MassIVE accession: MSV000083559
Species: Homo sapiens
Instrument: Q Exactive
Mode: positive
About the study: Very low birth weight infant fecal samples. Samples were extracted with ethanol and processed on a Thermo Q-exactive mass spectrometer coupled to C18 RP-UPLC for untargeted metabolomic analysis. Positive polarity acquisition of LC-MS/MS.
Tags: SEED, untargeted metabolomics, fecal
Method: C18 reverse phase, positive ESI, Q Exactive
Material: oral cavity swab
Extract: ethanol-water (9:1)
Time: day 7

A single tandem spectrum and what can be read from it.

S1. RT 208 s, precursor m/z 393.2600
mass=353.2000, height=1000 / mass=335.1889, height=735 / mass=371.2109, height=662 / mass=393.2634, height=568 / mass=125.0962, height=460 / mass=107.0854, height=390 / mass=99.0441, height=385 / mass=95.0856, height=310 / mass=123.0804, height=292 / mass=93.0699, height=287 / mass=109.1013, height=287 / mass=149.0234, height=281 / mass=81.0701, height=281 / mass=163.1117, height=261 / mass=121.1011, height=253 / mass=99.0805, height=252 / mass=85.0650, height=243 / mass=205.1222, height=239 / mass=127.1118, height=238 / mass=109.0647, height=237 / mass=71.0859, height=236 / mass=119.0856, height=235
Ion formula probably C21H38NaO5+. Another ion of the same compound would help confirm this.
Assigned peaks: 393.2634 C21H38NaO5+ (precursor); 205.1222 C13H17O2+; 163.1117 C11H15O+; 127.1118 C8H15O+; 125.0962 C8H13O+; 123.0804 C8H11O+; 119.0856 C9H11+; 109.1013 C8H13+; 109.0647 C7H9O+; 107.0854 C8H11+; 99.0805 C6H11O+; 99.0441 C5H7O2+; 95.0856 C7H11+; 93.0699 C7H9+; 85.0650 C5H9O+; 81.0701 C6H9+; 71.0859 C5H11+
